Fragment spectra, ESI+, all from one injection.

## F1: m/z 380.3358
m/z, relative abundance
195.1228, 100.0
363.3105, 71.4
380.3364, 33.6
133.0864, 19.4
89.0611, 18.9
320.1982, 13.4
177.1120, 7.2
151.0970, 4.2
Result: [M+NH4]+ of C20H42O5; probably 3,6,9,12-Tetraoxatetracosan-1-ol, CCCCCCCCCCCCOCCOCCOCCOCCO or a near isomer. Confidence 0.79. tR 1.9 min.
Candidates for C20H42O5 [M+NH4]+, with the chance of each: 3,6,9,12-Tetraoxatetracosan-1-ol, CCCCCCCCCCCCOCCOCCOCCOCCO 0.79; 2-[2-[2-[2-(3-methylundecoxy)ethoxy]ethoxy]ethoxy]ethanol, CCCCCCCCC(C)CCOCCOCCOCCOCCO 0.04; not listed 0.17
Peaks: 151.0970 = C6H15O4+; 195.1228 = C8H19O5+; 363.3105 = C20H43O5+ loss of NH3; 380.3364 = C20H46NO5+ (precursor)

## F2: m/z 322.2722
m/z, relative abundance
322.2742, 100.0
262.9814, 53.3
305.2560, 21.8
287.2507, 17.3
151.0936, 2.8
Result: Ion formula probably C20H36NO2+. tR 1.9 min.

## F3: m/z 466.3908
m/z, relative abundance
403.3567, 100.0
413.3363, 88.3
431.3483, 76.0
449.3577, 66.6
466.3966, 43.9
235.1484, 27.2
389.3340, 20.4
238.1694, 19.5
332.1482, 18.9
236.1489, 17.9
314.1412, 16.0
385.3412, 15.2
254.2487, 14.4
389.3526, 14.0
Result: Composition C28H52NO4+; not identified further. A better scan would help confirm this. tR 1.9 min.

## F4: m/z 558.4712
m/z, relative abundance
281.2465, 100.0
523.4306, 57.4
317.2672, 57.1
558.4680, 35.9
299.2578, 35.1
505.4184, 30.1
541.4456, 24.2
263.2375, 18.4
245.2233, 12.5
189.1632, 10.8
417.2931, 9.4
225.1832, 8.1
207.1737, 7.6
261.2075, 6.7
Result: Ion formula probably C32H64NO6+. Confidence 0.89. tR 1.9 min.
Peaks: 189.1632 = C14H21+; 207.1737 = C14H23O+; 261.2075 = C14H29O4+; 263.2375 = C18H31O+; 281.2465 = C18H33O2+; 299.2578 = C18H35O3+; 317.2672 = C18H37O4+; 541.4456 = C32H61O6+ loss of NH3; 558.4680 = C32H64NO6+ (precursor)

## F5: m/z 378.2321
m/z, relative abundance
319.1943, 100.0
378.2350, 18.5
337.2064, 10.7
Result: Formula candidates: C18H36NO5S+ (70% of fragment height). tR 2.0 min.

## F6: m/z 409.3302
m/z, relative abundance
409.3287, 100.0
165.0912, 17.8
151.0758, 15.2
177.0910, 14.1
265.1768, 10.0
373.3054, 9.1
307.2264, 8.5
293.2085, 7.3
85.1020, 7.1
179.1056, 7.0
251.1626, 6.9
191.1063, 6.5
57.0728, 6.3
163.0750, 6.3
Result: Ion formula probably C25H45O4+. A better scan would help confirm this. Confidence 0.77. tR 2.0 min.
Peaks: 85.1020 = C6H13+; 151.0758 = C9H11O2+; 163.0750 = C10H11O2+; 165.0912 = C10H13O2+; 177.0910 = C11H13O2+; 179.1056 = C11H15O2+; 191.1063 = C12H15O2+; 251.1626 = C15H23O3+; 307.2264 = C19H31O3+; 409.3287 = C25H45O4+ (precursor)

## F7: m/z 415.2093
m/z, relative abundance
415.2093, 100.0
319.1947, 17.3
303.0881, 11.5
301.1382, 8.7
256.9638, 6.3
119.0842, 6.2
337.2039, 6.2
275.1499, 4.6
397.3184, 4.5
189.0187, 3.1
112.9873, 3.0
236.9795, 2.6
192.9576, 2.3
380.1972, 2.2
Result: Ion formula probably C22H32NaO6+. tR 2.0 min.

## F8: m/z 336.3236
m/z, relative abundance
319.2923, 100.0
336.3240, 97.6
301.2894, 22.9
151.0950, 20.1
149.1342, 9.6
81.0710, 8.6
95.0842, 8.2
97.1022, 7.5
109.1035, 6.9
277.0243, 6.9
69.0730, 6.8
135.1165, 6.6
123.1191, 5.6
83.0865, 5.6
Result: Composition C22H42NO+; not identified further. A better scan would help confirm this. tR 2.1 min.

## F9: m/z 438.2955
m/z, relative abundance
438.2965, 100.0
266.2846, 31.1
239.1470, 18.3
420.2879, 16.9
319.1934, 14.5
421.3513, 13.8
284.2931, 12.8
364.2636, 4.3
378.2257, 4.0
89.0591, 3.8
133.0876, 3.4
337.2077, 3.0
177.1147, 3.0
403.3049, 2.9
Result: Likely the lipid LPE O-16:1 (C21H44NO6P, [M+H]+). A better scan would help confirm this. Confidence 0.86. tR 2.1 min.
Peaks: 266.2846 = C18H36N+; 284.2931 = C18H38NO+; 364.2636 = C18H39NO4P+ loss of C3H6O2; 420.2879 = C21H43NO5P+ loss of H2O; 438.2965 = C21H45NO6P+ (precursor)

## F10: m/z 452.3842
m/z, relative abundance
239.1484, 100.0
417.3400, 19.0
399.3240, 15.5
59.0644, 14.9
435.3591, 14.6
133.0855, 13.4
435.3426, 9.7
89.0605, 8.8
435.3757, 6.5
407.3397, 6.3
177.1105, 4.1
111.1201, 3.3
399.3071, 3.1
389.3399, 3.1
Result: Mass differences fit NH3 to 435.3591. By mass alone: 89.0605 C4H9O2+. tR 2.1 min.

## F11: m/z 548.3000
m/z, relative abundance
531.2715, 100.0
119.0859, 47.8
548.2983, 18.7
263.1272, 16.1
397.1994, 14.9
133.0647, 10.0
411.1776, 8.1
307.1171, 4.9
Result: Ion C33H42NO6+, likely [M+NH4]+ of C33H38O6; structure open. Confidence 0.90. tR 2.2 min.
Peaks: 119.0859 = C9H11+; 133.0647 = C9H9O+; 263.1272 = C15H19O4+; 307.1171 = C16H19O6+; 397.1994 = C24H29O5+; 411.1776 = C24H27O6+; 531.2715 = C33H39O6+ loss of NH3; 548.2983 = C33H42NO6+ (precursor)

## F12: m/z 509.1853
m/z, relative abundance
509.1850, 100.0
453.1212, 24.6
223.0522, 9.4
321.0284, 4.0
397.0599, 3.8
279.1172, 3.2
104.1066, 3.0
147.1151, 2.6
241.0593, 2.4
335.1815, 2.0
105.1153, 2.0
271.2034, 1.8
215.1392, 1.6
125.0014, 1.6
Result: Mass differences fit C4H8 to 453.1212. By mass alone: 104.1066 C5H14NO+. tR 2.2 min.

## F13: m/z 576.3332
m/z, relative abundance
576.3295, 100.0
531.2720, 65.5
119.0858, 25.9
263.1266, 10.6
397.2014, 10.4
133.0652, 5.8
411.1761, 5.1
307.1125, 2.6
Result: By mass alone: 119.0858 C9H11+. Formula candidates: C28H51NO9P+ (92% of fragment height). tR 2.2 min.

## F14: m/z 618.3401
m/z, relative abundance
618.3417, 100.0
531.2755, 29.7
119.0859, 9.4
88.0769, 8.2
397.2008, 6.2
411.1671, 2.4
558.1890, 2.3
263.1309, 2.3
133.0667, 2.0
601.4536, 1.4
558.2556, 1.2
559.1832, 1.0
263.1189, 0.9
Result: By mass alone: 119.0859 C9H11+, 88.0769 C4H10NO+. Formula candidates: C30H53NO10P+ (82% of fragment height). tR 2.3 min.

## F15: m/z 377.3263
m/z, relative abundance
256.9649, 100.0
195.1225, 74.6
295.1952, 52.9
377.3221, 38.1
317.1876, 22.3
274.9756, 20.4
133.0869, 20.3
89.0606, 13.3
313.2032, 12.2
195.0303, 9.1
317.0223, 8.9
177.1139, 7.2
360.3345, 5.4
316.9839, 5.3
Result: Ion formula probably C21H45O5+. tR 2.3 min.

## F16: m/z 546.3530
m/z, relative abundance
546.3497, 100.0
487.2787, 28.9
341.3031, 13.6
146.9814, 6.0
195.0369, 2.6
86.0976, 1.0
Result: Likely the lipid LPC 18:0 (C26H54NO7P, [M+Na]+). Confidence 0.74. tR 2.3 min.
Peaks: 146.9814 = C2H5NaO4P+; 341.3031 = C21H41O3+; 487.2787 = C23H45NaO7P+ loss of C3H9N; 546.3497 = C26H54NNaO7P+ (precursor)

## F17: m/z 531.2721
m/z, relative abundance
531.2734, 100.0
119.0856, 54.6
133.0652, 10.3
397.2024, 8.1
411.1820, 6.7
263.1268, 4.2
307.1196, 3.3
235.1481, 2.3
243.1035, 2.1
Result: Ion formula probably C33H39O6+. This ion alone may not settle the call. Confidence 0.71. tR 2.3 min.
Peaks: 119.0856 = C9H11+; 133.0652 = C9H9O+; 235.1481 = C18H19+; 263.1268 = C15H19O4+; 307.1196 = C16H19O6+; 397.2024 = C24H29O5+; 411.1820 = C24H27O6+; 531.2734 = C33H39O6+ (precursor)

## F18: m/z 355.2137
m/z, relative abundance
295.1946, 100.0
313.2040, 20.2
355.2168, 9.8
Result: Mass differences fit C2H2O to 313.2040, C2H4O2 to 295.1946. tR 2.4 min.

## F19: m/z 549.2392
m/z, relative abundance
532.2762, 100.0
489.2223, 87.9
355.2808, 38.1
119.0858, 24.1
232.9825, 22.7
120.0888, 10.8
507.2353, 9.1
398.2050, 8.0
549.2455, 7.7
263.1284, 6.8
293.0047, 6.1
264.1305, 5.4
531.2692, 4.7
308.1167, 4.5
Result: Mass differences fit C2H4O2 to 489.2223. By mass alone: 119.0858 C9H11+. tR 2.4 min.

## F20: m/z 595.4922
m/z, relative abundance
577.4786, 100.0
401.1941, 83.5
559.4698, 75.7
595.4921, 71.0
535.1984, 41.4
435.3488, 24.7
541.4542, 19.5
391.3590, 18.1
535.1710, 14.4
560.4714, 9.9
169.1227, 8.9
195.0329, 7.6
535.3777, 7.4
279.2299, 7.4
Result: Ion C36H67O6+, likely [M+H]+ of C36H66O6; structure open. A better scan would help confirm this. Confidence 0.81. tR 2.4 min.
Candidates for C36H66O6 [M+H]+, with the chance of each: CCCCCCC(O)CC=CCCCCCCC(C(=O)O)C(=CCC(O)CCCCCC)CCCCCCCC(=O)O 0.04; CCCCCCC(O)CC=CCCCCCCC(C(=O)O)C(=CCCCCCCCCO)CCCCCCCC(=O)O 0.03; not listed 0.93
Peaks: 169.1227 = C10H17O2+; 391.3590 = C26H47O2+; 435.3488 = C27H47O4+; 559.4698 = C36H63O4+ loss of 2 H2O; 577.4786 = C36H65O5+ loss of H2O; 595.4921 = C36H67O6+ (precursor)

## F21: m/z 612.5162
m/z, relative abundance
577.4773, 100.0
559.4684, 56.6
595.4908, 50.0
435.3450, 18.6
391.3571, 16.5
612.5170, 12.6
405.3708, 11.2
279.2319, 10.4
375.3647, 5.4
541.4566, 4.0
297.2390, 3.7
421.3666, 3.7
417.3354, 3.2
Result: Ion C36H70NO6+, likely [M+NH4]+ of C36H66O6; structure open. Confidence 0.86. tR 2.4 min.
Peaks: 279.2319 = C18H31O2+; 375.3647 = C26H47O+; 391.3571 = C26H47O2+; 405.3708 = C27H49O2+; 559.4684 = C36H63O4+ loss of 2 H2O + NH3; 595.4908 = C36H67O6+ loss of NH3; 612.5170 = C36H70NO6+ (precursor)

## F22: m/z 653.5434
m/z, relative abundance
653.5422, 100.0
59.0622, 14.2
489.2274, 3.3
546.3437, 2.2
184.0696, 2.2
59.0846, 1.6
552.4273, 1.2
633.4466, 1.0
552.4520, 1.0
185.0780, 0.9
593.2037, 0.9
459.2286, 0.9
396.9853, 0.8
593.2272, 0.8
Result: Ion formula probably C38H73N2O6+. This ion alone may not settle the call. tR 2.4 min.

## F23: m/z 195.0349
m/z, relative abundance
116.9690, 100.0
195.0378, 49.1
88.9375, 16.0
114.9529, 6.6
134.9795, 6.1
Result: Reads as inorganic or metal-containing ion. Confidence 0.80. tR 2.4 min.

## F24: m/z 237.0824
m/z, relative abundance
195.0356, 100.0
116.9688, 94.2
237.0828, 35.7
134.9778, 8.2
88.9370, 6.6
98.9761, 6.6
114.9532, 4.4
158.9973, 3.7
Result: Likely calcium adduct ion: CaC8H21O3S+. Confidence 0.93. tR 2.4 min.

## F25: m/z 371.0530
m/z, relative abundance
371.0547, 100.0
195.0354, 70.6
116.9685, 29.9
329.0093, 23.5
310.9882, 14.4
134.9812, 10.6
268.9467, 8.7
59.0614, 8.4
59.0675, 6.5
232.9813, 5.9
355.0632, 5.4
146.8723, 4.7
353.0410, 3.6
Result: Ion formula probably C22H11O6+. May be an in-source fragment. tR 2.4 min.

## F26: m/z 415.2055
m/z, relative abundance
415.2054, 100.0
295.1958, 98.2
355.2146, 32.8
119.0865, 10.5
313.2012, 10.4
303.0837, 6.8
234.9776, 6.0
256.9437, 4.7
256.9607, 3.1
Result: By mass alone: 119.0865 C9H11+. Formula candidates: C23H31N2O3S+ (68% of fragment height). tR 2.4 min.

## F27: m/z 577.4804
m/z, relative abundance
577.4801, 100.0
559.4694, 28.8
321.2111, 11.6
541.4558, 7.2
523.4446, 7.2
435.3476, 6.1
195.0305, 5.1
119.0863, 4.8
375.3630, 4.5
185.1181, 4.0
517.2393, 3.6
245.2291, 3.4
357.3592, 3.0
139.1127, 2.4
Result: Ion formula probably C36H65O5+. Confidence 0.80. tR 2.5 min.
Peaks: 119.0863 = C9H11+; 139.1127 = C9H15O+; 185.1181 = C10H17O3+; 375.3630 = C26H47O+; 435.3476 = C27H47O4+; 559.4694 = C36H63O4+ loss of H2O; 577.4801 = C36H65O5+ (precursor)

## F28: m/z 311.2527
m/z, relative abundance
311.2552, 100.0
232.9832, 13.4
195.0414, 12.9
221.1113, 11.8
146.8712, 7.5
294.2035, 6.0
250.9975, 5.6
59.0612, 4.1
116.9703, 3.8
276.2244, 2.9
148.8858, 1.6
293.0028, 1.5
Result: Ion formula probably C17H36NaO3+. This ion alone may not settle the call. tR 2.5 min.

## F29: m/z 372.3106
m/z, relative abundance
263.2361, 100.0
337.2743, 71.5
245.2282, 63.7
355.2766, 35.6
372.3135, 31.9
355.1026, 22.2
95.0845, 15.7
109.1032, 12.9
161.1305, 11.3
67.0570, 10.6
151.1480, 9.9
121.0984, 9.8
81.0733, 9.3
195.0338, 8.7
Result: Tentatively the lipid MG 18:2 (C21H38O4, [M+NH4]+). A better scan would help confirm this. Confidence 0.52. tR 2.5 min.
Peaks: 95.0845 = C7H11+; 151.1480 = C11H19+; 245.2282 = C18H29+; 263.2361 = C18H31O+; 337.2743 = C21H37O3+ loss of H2O + NH3; 372.3135 = C21H42NO4+ (precursor)

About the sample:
Species: Homo sapiens
Study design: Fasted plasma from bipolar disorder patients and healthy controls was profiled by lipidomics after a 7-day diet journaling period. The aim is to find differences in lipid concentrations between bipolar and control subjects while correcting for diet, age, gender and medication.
Sample metadata: method: positive mode QTOF; material: fasted plasma; clinical group: bipolar disorder (type I)
Study: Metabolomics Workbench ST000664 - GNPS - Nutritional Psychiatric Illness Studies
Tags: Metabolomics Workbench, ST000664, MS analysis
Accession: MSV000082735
